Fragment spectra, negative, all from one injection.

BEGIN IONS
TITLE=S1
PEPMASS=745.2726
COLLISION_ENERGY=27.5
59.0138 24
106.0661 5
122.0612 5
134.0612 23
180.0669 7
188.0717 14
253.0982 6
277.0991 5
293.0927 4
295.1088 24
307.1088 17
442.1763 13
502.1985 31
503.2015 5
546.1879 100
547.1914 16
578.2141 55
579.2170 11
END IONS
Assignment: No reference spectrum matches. No formula scored well. Small ions: 134.0612 C8H8NO-, 59.0138 C2H3O2-.

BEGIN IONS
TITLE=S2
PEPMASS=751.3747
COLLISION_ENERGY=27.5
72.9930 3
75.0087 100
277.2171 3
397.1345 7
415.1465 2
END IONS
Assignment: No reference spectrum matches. Ranked ion formulas (unconfirmed): C40H55N4O8S- 0.08. Small ions: 75.0087 C2H3O3-.

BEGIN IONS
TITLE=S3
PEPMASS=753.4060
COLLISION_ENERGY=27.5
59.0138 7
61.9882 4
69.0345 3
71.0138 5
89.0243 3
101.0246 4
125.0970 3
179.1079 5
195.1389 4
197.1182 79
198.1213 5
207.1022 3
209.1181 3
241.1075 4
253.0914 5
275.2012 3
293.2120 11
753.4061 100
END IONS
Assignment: Ion formula probably C39H61O14-. Confidence 0.56.
Peaks:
59.0138 C2H3O2-
71.0138 C3H3O2-
101.0246 C4H5O3-
179.1079 C11H15O2-
195.1389 C12H19O2-
197.1182 C11H17O3-
209.1181 C12H17O3-
753.4061 C39H61O14- (precursor)

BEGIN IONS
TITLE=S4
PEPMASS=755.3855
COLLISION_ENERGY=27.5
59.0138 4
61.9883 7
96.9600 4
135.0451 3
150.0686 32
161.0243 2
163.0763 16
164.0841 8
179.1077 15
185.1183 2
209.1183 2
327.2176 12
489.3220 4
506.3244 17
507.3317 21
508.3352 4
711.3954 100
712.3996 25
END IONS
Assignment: C38H59O15-; most likely C38H60O15 as [M-H]-. No structure assigned.

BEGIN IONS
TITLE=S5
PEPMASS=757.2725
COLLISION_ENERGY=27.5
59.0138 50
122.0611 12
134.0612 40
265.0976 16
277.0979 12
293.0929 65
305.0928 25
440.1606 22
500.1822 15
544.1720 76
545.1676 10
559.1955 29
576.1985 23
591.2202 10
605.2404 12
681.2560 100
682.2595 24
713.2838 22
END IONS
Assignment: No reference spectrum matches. No formula scored well. Precursor loses CO2 to 713.2838. Small ions: 134.0612 C8H8NO-, 122.0611 C7H8NO-, 59.0138 C2H3O2-.

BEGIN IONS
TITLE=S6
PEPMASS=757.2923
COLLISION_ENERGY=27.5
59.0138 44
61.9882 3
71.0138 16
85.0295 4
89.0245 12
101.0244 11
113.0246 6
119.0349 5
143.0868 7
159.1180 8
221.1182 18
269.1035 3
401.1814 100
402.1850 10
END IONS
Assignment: Ion formula probably C35H49O18-. Confidence 0.66.
Peaks:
59.0138 C2H3O2-
71.0138 C3H3O2-
85.0295 C4H5O2-
89.0245 C3H5O3-
101.0244 C4H5O3-
113.0246 C5H5O3-
119.0349 C4H7O4-
143.0868 C11H11-
159.1180 C12H15-
221.1182 C13H17O3-

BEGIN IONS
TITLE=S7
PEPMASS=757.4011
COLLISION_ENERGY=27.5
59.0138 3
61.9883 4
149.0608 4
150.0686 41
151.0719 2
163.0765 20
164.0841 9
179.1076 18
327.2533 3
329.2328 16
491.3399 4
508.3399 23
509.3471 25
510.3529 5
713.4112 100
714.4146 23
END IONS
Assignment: Ion formula probably C38H61O15-.

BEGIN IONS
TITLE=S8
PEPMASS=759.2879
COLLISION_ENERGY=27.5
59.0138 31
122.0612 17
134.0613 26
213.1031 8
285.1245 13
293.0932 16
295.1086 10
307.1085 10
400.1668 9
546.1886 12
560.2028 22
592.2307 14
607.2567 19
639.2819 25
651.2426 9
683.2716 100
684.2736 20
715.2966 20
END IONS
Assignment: C39H43N4O12-; most likely C39H44N4O12 as [M-H]-. No structure assigned.

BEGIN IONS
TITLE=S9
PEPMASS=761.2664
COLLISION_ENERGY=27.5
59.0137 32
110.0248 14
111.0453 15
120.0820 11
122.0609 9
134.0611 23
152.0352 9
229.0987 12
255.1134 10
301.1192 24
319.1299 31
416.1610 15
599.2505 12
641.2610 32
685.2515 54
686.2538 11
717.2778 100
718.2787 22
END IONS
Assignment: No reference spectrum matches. No formula scored well. Precursor loses CO2 to 717.2778. Small ions: 134.0611 C8H8NO-, 120.0820 C8H10N-, 111.0453 C6H7O2-, 110.0248 C5H4NO2-, 59.0137 C2H3O2-.

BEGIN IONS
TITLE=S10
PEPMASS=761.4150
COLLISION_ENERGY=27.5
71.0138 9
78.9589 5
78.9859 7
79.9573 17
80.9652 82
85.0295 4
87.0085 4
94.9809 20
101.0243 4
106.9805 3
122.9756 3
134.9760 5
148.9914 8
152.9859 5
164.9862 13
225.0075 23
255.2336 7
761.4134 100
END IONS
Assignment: A weak lead: SQDG 29:3;O, C38H66O13S, [M-H]-. Confidence 0.56.
Peaks:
71.0138 C3H3O2-
78.9859 CH3O2S-
80.9652 HO3S-
85.0295 C4H5O2-
87.0085 C3H3O3-
94.9809 CH3O3S-
101.0243 C4H5O3-
122.9756 C2H3O4S-
134.9760 C3H3O4S-
148.9914 C4H5O4S-
152.9859 C3H5O5S-
164.9862 C4H5O5S-
225.0075 C6H9O7S-
255.2336 C16H31O2-
761.4134 C38H65O13S- (precursor)

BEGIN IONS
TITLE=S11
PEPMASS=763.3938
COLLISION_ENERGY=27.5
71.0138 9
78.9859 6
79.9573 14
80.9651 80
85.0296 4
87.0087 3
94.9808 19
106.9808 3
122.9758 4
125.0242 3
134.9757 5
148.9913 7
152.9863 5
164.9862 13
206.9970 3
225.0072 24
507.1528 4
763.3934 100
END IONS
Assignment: A weak lead: SQDG 28:3;O2, C37H64O14S, [M-H]-. Confidence 0.66.
Peaks:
71.0138 C3H3O2-
78.9859 CH3O2S-
80.9651 HO3S-
85.0296 C4H5O2-
94.9808 CH3O3S-
106.9808 C2H3O3S-
122.9758 C2H3O4S-
125.0242 C6H5O3-
134.9757 C3H3O4S-
148.9913 C4H5O4S-
152.9863 C3H5O5S-
164.9862 C4H5O5S-
206.9970 C6H7O6S-
763.3934 C37H63O14S- (precursor)

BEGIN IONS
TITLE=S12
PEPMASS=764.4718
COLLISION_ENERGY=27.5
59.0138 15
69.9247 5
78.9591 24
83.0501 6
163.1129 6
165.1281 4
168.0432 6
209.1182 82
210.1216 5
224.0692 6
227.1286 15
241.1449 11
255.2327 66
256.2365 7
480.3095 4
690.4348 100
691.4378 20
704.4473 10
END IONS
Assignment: The ion is C38H71NO12P-.

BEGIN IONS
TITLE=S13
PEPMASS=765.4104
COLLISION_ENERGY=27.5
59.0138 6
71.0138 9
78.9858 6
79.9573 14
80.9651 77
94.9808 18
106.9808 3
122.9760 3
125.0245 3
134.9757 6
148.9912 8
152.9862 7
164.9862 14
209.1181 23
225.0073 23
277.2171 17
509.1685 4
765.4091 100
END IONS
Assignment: Ion formula probably C37H65O14S-. Confidence 0.50.
Peaks:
59.0138 C2H3O2-
71.0138 C3H3O2-
78.9858 CH3O2S-
80.9651 HO3S-
94.9808 CH3O3S-
106.9808 C2H3O3S-
122.9760 C2H3O4S-
125.0245 C6H5O3-
134.9757 C3H3O4S-
148.9912 C4H5O4S-
152.9862 C3H5O5S-
164.9862 C4H5O5S-
225.0073 C6H9O7S-
765.4091 C37H65O14S- (precursor)

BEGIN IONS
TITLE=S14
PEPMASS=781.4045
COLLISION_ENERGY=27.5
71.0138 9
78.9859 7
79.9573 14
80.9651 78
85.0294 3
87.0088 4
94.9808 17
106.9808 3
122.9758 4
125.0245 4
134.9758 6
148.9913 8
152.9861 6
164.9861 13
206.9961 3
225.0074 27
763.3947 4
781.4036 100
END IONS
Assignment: C37H65O15S-; most likely C37H66O15S as [M-H]-. No structure assigned. Confidence 0.77.
Peaks:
71.0138 C3H3O2-
78.9859 CH3O2S-
80.9651 HO3S-
87.0088 C3H3O3-
94.9808 CH3O3S-
122.9758 C2H3O4S-
125.0245 C6H5O3-
134.9758 C3H3O4S-
148.9913 C4H5O4S-
152.9861 C3H5O5S-
164.9861 C4H5O5S-
225.0074 C6H9O7S-
763.3947 C37H63O14S- (loss of H2O)
781.4036 C37H65O15S- (precursor)

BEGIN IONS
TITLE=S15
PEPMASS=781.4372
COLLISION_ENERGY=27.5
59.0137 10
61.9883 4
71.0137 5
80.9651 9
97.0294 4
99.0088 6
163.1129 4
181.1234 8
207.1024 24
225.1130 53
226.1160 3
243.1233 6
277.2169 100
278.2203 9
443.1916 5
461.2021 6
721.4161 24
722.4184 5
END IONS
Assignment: Ion formula probably C41H65O14-.

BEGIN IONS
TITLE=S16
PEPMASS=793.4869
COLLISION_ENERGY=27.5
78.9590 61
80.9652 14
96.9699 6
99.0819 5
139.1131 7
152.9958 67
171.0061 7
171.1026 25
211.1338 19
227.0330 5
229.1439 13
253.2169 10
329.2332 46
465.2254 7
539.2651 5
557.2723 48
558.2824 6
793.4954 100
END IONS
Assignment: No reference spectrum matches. No formula scored well. Small ions: 139.1131 C9H15O-, 99.0819 C6H11O-.

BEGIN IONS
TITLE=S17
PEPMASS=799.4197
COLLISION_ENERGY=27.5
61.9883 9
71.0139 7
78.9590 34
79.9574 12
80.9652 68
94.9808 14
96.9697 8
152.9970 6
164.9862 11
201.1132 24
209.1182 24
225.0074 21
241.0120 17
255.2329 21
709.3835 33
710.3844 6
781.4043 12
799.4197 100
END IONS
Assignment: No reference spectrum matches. No formula scored well. Small ions: 71.0139 C3H3O2-.

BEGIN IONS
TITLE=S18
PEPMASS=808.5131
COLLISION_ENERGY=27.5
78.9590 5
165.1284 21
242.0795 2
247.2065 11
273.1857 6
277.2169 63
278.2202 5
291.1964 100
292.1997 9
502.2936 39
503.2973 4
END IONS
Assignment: Ion formula probably C44H75NO10P-.

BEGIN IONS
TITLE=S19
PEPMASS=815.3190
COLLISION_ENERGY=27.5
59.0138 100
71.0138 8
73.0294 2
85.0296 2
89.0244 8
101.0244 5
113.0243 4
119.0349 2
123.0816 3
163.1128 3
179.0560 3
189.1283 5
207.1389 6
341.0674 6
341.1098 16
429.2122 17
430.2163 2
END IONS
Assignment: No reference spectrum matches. No formula scored well. Small ions: 89.0244 C3H5O3-, 71.0138 C3H3O2-, 59.0138 C2H3O2-.

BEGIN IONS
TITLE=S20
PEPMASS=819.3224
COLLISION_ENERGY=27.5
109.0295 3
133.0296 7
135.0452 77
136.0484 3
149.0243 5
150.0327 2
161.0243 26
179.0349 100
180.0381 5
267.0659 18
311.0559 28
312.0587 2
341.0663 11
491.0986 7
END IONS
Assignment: Ion formula probably C44H51O15-. Confidence 0.70.
Peaks:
133.0296 C8H5O2-
135.0452 C8H7O2-
149.0243 C8H5O3-
161.0243 C9H5O3-
179.0349 C9H7O4-
491.0986 C26H19O10-

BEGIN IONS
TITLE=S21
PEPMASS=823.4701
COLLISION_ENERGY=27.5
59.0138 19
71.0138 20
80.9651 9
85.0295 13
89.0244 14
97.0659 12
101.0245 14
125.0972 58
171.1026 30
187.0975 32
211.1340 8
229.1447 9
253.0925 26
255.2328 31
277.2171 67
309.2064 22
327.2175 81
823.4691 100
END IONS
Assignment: Ion formula probably C40H71O17-.

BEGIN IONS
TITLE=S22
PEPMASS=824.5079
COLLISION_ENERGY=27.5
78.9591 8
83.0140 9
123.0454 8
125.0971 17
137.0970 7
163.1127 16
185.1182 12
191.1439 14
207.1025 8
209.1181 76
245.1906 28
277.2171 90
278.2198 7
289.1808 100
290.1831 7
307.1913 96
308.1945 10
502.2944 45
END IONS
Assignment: C44H75NO11P-; most likely C44H76NO11P as [M-H]-. No structure assigned.

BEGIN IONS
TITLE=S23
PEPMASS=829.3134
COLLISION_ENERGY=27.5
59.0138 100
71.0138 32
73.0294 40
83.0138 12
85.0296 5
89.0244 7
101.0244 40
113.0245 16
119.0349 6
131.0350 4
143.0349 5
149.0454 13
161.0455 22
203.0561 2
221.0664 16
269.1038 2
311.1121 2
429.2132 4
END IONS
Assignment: Ion formula probably C38H53O20-. Confidence 0.64.
Peaks:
59.0138 C2H3O2-
71.0138 C3H3O2-
73.0294 C3H5O2-
83.0138 C4H3O2-
85.0296 C4H5O2-
89.0244 C3H5O3-
101.0244 C4H5O3-
113.0245 C5H5O3-
119.0349 C4H7O4-
131.0350 C5H7O4-
143.0349 C6H7O4-
149.0454 C5H9O5-
161.0455 C6H9O5-
429.2132 C21H33O9-

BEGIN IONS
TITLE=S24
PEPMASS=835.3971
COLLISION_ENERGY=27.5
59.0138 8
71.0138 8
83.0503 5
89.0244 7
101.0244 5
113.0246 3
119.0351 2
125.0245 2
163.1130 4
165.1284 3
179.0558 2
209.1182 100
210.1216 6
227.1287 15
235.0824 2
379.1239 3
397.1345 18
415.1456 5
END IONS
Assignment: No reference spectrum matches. No formula scored well. Small ions: 101.0244 C4H5O3-, 89.0244 C3H5O3-, 83.0503 C5H7O-, 71.0138 C3H3O2-, 59.0138 C2H3O2-.

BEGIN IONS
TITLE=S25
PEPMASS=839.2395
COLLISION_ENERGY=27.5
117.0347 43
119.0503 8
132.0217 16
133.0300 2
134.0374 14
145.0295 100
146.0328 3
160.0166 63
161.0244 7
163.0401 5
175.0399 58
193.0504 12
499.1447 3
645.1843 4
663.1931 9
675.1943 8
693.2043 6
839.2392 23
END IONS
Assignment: [M-H]- of C41H44O19; a weak lead is COc1cc(C=CC(=O)OCC2OC(COC(=O)C=Cc3ccc(O)c(OC)c3)(OC3OC(CO)C(O)C(O)C3O)C(OC(=O)C=Cc3ccc(O)cc3)C2O)ccc1O or something close to it. Class: Cinnamic acids and derivatives. Confidence 0.52.
Peaks:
117.0347 C8H5O-
119.0503 C8H7O-
134.0374 C8H6O2-•
145.0295 C9H5O2-
161.0244 C9H5O3-
163.0401 C9H7O3-
175.0399 C10H7O3-
193.0504 C10H9O4-
645.1843 C31H33O15-
675.1943 C32H35O16-
693.2043 C32H37O17-
839.2392 C41H43O19- (precursor)

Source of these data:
Study organism: Canna indica
MS platform: Q Exactive
Study: Reference metabolome of Canna indica, several tissues, redundant spectra removed
